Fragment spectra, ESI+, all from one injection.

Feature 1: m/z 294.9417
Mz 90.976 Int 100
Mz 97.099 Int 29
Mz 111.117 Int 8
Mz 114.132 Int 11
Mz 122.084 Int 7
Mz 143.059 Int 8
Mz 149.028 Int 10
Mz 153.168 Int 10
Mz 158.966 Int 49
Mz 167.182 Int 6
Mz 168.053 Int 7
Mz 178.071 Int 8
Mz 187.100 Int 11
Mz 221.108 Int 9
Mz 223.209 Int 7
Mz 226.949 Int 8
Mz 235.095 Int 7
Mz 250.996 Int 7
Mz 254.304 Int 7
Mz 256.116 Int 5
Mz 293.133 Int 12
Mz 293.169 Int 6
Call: Reads as inorganic or metal-containing ion. This scan alone may not settle the call. Confidence 0.77. RT = 10.0 min

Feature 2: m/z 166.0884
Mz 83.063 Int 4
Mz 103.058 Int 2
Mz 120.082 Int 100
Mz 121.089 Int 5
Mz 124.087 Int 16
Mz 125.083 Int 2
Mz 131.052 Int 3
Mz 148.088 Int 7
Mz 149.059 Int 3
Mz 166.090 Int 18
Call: Tentative composition C6H16NO2S+. This scan alone may not settle the call. RT = 9.8 min

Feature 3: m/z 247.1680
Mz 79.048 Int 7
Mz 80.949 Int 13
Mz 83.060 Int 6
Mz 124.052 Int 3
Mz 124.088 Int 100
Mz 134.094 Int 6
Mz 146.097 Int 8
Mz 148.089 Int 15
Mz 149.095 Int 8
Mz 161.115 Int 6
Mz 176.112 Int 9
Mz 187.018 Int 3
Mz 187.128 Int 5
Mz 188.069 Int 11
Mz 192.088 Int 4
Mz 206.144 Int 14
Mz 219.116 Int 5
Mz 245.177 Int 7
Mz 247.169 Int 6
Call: Tentative composition C12H19N6+. This scan alone may not settle the call. RT = 10.0 min

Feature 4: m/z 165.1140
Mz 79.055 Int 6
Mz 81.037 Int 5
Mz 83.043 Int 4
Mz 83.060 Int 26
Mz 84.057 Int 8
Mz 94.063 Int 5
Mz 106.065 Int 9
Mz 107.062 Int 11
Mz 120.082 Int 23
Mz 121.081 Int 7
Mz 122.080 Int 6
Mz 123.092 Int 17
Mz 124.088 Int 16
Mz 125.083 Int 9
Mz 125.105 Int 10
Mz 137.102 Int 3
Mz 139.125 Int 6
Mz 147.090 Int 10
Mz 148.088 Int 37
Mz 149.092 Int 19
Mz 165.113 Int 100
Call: The ion is C8H13N4+. This scan alone may not settle the call. RT = 10.0 min

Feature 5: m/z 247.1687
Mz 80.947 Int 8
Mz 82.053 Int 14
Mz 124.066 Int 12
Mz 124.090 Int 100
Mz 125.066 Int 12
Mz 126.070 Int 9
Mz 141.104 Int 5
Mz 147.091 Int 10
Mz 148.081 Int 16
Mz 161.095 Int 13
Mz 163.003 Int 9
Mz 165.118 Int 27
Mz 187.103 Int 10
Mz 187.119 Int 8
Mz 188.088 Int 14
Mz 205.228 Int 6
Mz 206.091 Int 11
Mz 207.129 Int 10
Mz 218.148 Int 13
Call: Tentative composition C16H23O2+. This scan alone may not settle the call. Much of the strong signal is not assigned to this ion. RT = 9.9 min

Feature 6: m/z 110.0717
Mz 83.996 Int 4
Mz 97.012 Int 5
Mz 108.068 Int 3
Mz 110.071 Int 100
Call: Tentative composition C5H8N3+. RT = 10.0 min

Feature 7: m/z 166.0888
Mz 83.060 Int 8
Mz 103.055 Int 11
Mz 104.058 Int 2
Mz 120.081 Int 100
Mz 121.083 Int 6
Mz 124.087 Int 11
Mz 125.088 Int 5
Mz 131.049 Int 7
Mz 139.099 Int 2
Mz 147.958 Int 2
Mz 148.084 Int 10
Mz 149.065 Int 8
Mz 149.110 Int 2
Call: Tentative composition C6H16NO2S+. This scan alone may not settle the call. RT = 9.9 min

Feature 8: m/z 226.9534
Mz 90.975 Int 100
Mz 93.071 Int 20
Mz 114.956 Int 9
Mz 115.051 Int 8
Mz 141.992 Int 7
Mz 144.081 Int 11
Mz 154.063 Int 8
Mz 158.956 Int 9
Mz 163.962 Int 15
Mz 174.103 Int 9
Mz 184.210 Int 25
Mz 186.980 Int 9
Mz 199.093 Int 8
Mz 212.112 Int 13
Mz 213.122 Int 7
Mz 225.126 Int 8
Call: Probably not a sample metabolite as such: salt cluster ion, C3HO4F3Na3+. This scan alone may not settle the call. Confidence 0.95. RT = 9.9 min

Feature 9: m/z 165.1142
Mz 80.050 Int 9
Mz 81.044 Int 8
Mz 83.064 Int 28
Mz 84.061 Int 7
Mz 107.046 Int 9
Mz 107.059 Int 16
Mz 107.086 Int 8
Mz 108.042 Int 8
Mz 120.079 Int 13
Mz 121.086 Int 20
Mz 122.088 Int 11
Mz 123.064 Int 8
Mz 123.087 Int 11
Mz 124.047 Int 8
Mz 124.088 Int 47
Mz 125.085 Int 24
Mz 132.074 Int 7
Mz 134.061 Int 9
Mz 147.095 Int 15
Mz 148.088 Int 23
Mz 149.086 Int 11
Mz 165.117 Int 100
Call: Mass differences fit NH3 to 148.088. Fragments with one fitting formula: 107.086 C8H11+, 81.044 C4H5N2+, 80.050 C5H6N+. No formula scored well. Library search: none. RT = 10.0 min

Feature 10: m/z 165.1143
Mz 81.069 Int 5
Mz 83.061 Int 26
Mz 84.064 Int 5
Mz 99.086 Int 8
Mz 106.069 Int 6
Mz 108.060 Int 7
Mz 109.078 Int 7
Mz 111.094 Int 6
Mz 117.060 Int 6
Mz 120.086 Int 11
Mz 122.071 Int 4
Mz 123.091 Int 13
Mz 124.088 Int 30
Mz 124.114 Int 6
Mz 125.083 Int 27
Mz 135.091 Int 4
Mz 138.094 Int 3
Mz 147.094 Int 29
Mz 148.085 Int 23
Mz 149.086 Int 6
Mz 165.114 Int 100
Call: The ion is C8H13N4+. This scan alone may not settle the call. RT = 10.0 min

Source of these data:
Source given for the study: Homo sapiens
Mass spectrometer: maXis
Sample: medium: tryptic soy broth; strain: Streptococcus sanguinis CC94A; method: C18 reverse phase, positive ESI, maXis Impact HD; extract: SPE, 100% methanol elution; material: culture supernatant; setting: aerobic
Dataset: HMP cultures full set
MassIVE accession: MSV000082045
